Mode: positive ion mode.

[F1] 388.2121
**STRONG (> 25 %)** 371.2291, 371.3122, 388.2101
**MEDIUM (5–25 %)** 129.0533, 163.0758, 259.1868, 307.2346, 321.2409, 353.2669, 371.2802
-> Tentative composition C22H30NO5+. Retention time: 57 s.

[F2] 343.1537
**STRONG (> 25 %)** 163.0744 [C10H11O2+]
**MEDIUM (5–25 %)** 105.0333 [C7H5O+], 302.1397, 343.1520 [C20H23O5+ (precursor)]
-> [M+H]+ of C20H22O5; best candidate, uncertain: Di(propylene glycol) dibenzoate, CC(COCC(C)OC(=O)c1ccccc1)OC(=O)c1ccccc1. Confidence 0.69. Retention time: 57 s.
Possible structures for C20H22O5 [M+H]+ (probability): Di(propylene glycol) dibenzoate, CC(COCC(C)OC(=O)c1ccccc1)OC(=O)c1ccccc1 0.69; 2-(2-benzoyloxypropoxy)propyl benzoate, CC(COC(=O)c1ccccc1)OCC(C)OC(=O)c1ccccc1 0.09; 3-(3-benzoyloxypropoxy)propyl benzoate, O=C(OCCCOCCCOC(=O)c1ccccc1)c1ccccc1 0.08; 2-(1-benzoyloxypropan-2-yloxy)propyl benzoate, CC(COC(=O)c1ccccc1)OC(C)COC(=O)c1ccccc1 0.08; none of these 0.06

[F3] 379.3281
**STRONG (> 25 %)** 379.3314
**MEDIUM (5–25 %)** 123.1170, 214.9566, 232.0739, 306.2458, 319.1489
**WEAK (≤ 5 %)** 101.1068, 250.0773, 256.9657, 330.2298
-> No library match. No formula scored well. Low-mass fragments fit 123.1170 C9H15+, 101.1068 C5H13N2+. Retention time: 55 s.

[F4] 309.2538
**STRONG (> 25 %)** 236.1630 [C14H22NO2+ loss of C4H11N], 309.2524 [C18H33N2O2+ (precursor)]
**MEDIUM (5–25 %)** 123.1164 [C9H15+], 292.2035
**WEAK (≤ 5 %)** 81.0713, 170.1173 [C9H16NO2+], 208.1735, 235.1477, 291.1900
-> Likely formula C18H32N2O2 ([M+H]+, ion C18H33N2O2+). A better scan would help confirm this. Confidence 0.89. Retention time: 30 s.

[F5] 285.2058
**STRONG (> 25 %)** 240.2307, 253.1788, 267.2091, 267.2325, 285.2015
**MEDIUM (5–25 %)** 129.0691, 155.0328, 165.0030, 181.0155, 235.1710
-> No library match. No formula scored well. Losses from the precursor: CH4O to 253.1788. Retention time: 49 s.

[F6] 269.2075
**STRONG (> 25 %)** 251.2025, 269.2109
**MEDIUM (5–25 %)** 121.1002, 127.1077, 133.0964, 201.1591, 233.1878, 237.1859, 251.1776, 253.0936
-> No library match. No formula scored well. Retention time: 48 s.

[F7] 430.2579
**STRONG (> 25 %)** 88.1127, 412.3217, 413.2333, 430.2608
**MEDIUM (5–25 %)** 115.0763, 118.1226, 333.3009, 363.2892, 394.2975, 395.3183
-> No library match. No formula scored well. Losses from the precursor: NH3 to 413.2333. Low-mass fragments fit 118.1226 C6H16NO+, 115.0763 C6H11O2+, 88.1127 C5H14N+. Retention time: 60 s.

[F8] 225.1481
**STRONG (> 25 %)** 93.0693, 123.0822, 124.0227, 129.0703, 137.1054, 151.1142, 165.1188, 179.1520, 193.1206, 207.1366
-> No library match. No formula scored well. Losses from the precursor: H2O to 207.1366. Low-mass fragments fit 93.0693 C7H9+. Retention time: 33 s.

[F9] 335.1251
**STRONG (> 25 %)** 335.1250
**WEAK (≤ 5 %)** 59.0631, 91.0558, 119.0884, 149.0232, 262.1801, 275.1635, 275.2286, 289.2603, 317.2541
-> The ion is C19H20NaO4+. This ion alone may not settle the call. Retention time: 54 s.

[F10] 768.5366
**STRONG (> 25 %)** 376.2597 [C21H34N3O3+], 393.2867 [C21H37N4O3+], 768.5399 [C42H70N7O6+ (precursor)]
**MEDIUM (5–25 %)** 751.5134 [C42H67N6O6+ loss of NH3]
-> [2M+NH4]+ of C21H33N3O3; best candidate, uncertain: CC(C)(C)C(=O)Nc1cc(NC(=O)C(C)(C)C)cc(NC(=O)C(C)(C)C)c1. This ion alone may not settle the call. Confidence 0.55. Retention time: 43 s.

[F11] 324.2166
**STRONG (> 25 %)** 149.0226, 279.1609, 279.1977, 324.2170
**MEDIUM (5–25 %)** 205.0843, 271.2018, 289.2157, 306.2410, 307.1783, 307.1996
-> Tentative composition C18H30NO4+. Retention time: 57 s.

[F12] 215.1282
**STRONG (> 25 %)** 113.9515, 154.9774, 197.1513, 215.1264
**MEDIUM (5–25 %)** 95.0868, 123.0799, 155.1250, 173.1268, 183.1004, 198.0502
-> Tentative composition C11H19O4+. A better scan would help confirm this. Retention time: 29 s.

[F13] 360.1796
**STRONG (> 25 %)** 163.0750 [C10H11O2+]
**MEDIUM (5–25 %)** 105.0341 [C7H5O+], 343.1543 [C20H23O5+ loss of NH3], 360.1795 [C20H26NO5+ (precursor)]
-> [M+NH4]+ of C20H22O5; a weak lead is Di(propylene glycol) dibenzoate, CC(COCC(C)OC(=O)c1ccccc1)OC(=O)c1ccccc1 or something close to it. Confidence 0.58. Retention time: 60 s.
Possible structures for C20H22O5 [M+NH4]+ (probability): Di(propylene glycol) dibenzoate, CC(COCC(C)OC(=O)c1ccccc1)OC(=O)c1ccccc1 0.40; 3-(3-benzoyloxypropoxy)propyl benzoate, O=C(OCCCOCCCOC(=O)c1ccccc1)c1ccccc1 0.08; 2-(2-benzoyloxypropoxy)propyl benzoate, CC(COC(=O)c1ccccc1)OCC(C)OC(=O)c1ccccc1 0.04; 2-(1-benzoyloxypropan-2-yloxy)propyl benzoate, CC(COC(=O)c1ccccc1)OC(C)COC(=O)c1ccccc1 0.03; none of these 0.45

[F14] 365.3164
**STRONG (> 25 %)** 365.3159 [C22H41N2O2+ (precursor)]
**MEDIUM (5–25 %)** 123.1168 [C9H15+], 292.2264 [C18H30NO2+ loss of C4H11N]
**WEAK (≤ 5 %)** 88.1139, 222.1505, 226.1840, 280.1913, 305.1683, 320.2970, 330.2503
-> Tentative composition C22H41N2O2+. A better scan would help confirm this. Confidence 0.77. Retention time: 44 s.
Possible structures for C22H40N2O2 [M+H]+ (probability): CC(C)C1C(=O)N(C2CC(C)(C)NC(C)(C)C2)C(=O)C1CCC(C)(C)C 0.08; CCC(C)(CC)C1C(=O)N(C2CC(C)(C)NC(C)(C)C2)C(=O)C1C(C)C 0.05; none of these 0.87

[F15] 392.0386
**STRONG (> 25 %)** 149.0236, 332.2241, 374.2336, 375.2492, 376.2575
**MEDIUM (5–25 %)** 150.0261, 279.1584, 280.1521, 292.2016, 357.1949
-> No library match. No formula scored well. Retention time: 34 s.

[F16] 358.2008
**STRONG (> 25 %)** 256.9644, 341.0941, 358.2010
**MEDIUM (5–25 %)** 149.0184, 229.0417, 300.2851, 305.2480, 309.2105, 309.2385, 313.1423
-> Tentative composition C21H28NO4+. The call may need more than this one scan. Some main peaks are unassigned, so the spectrum may be mixed. Retention time: 60 s.

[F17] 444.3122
**STRONG (> 25 %)** 444.3102 [C27H42NO4+ (precursor)]
**MEDIUM (5–25 %)** 398.3057 [C26H40NO2+ loss of CH2O2], 408.2920 [C27H38NO2+ loss of 2 H2O], 426.3015 [C27H40NO3+ loss of H2O]
**WEAK (≤ 5 %)** 102.1277 [C6H16N+], 376.2567, 380.2971 [C26H38NO+ loss of CH2O2 + H2O], 391.2928, 409.2919, 427.2863 [C27H39O4+ loss of NH3]
-> Tentative composition C27H42NO4+. Confidence 0.54. Retention time: 50 s.

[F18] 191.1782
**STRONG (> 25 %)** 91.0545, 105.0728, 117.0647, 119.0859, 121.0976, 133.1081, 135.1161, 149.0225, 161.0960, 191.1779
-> Tentative composition C14H23+. Retention time: 53 s.

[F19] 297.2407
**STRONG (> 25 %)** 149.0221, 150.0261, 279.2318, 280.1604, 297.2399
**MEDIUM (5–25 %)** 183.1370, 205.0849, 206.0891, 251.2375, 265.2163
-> Tentative composition C18H33O3+. This ion alone may not settle the call. Retention time: 54 s.

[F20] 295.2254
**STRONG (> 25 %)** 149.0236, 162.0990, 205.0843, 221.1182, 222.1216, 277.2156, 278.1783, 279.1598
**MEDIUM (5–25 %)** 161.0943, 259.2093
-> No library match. No formula scored well. Losses from the precursor: H2O to 277.2156. Retention time: 51 s.

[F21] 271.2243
**STRONG (> 25 %)** 253.2154 [C16H29O2+ loss of H2O], 271.2220
**MEDIUM (5–25 %)** 81.0717, 95.0853 [C7H11+], 147.1158 [C11H15+], 161.1316, 165.1315, 217.1937 [C16H25+ loss of 3 H2O], 235.2013, 239.1673
-> Tentative composition C16H31O3+. A better scan would help confirm this. Confidence 0.88. Retention time: 43 s.

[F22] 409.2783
**STRONG (> 25 %)** 308.1970 [C16H26N3O3+], 392.2554 [C21H34N3O4+ loss of NH3]
**MEDIUM (5–25 %)** 374.2449 [C21H32N3O3+ loss of H2O + NH3], 409.2751
-> Tentative composition C21H37N4O4+. Confidence 0.89. Retention time: 49 s.
Possible structures for C21H33N3O4 [M+NH4]+ (probability): CC(C)(C)C(=O)Nc1cc(NC(=O)C(C)(C)C)c(O)c(NC(=O)C(C)(C)C)c1 (in silico) 0.17; none of these 0.83

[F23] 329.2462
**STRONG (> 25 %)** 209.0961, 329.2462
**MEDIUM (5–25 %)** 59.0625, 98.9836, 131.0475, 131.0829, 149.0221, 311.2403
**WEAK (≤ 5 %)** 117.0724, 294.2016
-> Tentative composition C22H33O2+. Retention time: 49 s.

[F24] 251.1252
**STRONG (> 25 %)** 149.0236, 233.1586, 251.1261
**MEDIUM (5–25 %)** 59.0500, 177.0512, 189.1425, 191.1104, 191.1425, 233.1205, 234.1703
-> Tentative composition C12H20NaO4+. Retention time: 29 s.

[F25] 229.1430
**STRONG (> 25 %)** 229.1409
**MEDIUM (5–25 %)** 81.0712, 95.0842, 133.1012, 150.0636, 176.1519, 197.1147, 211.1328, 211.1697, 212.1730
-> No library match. No formula scored well. Losses from the precursor: H2O to 211.1328. Retention time: 29 s.

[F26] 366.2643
**STRONG (> 25 %)** 88.1126 [C5H14N+], 366.2651 [C21H36NO4+ (precursor)]
**MEDIUM (5–25 %)** 331.2585
**WEAK (≤ 5 %)** 279.0945
-> Tentative composition C21H36NO4+. Confidence 0.85. Retention time: 57 s.
Possible structures for C21H35NO4 [M+H]+ (probability): CCCCCCCCCCCCNC(Cc1ccc(O)c(O)c1)C(=O)O 0.05; none of these 0.95

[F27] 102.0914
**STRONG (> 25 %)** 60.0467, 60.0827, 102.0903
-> Tentative composition C5H12NO+. Retention time: 56 s.

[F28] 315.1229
**STRONG (> 25 %)** 149.0590 [C9H9O2+]
**MEDIUM (5–25 %)** 105.0336 [C7H5O+ benzoyl], 315.1221 [C18H19O5+ (precursor)]
-> [M+H]+ of C18H18O5, probably Diethylene glycol dibenzoate, O=C(OCCOCCOC(=O)c1ccccc1)c1ccccc1. Likely class: Benzene and substituted derivatives. Confidence 0.89. Retention time: 40 s.
Possible structures for C18H18O5 [M+H]+ (probability): Diethylene glycol dibenzoate, O=C(OCCOCCOC(=O)c1ccccc1)c1ccccc1 0.89; none of these 0.11

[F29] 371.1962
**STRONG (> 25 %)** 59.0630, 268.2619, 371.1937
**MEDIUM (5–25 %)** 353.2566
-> Tentative composition C21H27N2O4+. This ion alone may not settle the call. Some main peaks are unassigned, so the spectrum may be mixed. Retention time: 60 s.

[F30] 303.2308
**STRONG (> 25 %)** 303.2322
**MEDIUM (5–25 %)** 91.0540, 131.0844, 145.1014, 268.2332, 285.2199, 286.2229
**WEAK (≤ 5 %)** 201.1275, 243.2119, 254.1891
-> The ion is C20H31O2+. Retention time: 49 s.

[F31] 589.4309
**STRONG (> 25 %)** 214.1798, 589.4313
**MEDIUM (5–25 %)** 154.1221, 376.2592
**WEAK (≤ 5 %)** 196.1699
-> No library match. Ranked ion formulas (unconfirmed): C33H57N4O5+ 0.10. Retention time: 32 s.

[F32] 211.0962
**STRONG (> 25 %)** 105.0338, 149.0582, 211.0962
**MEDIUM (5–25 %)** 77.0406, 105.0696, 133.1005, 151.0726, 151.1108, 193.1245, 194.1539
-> The ion is C11H15O4+. Retention time: 29 s.

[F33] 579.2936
**STRONG (> 25 %)** 301.1399 [C16H22NaO4+], 579.2856 [C32H44NaO8+ (precursor)]
-> Tentative composition C32H44NaO8+. A better scan would help confirm this. Confidence 0.65. Retention time: 56 s.

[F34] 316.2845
**STRONG (> 25 %)** 281.2458 [C18H33O2+ loss of H2O + NH3], 299.2552
**MEDIUM (5–25 %)** 245.2279 [C18H29+ loss of H9NO3], 249.1847, 263.2342, 267.1932, 299.2198, 316.2851 [C18H38NO3+ (precursor)]
**WEAK (≤ 5 %)** 221.1921, 256.2588
-> Tentative composition C18H38NO3+. The call may need more than this one scan. Confidence 0.63. Retention time: 56 s.
Possible structures for C18H34O3 [M+NH4]+ (probability): 10-Oxooctadecanoic acid, CCCCCCCCC(=O)CCCCCCCCC(=O)O 0.10; none of these 0.90

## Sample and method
Organism or sample type: Mus musculus
Run details: material: macrophages; genotype: wild type; method: QTOF positive mode
Project: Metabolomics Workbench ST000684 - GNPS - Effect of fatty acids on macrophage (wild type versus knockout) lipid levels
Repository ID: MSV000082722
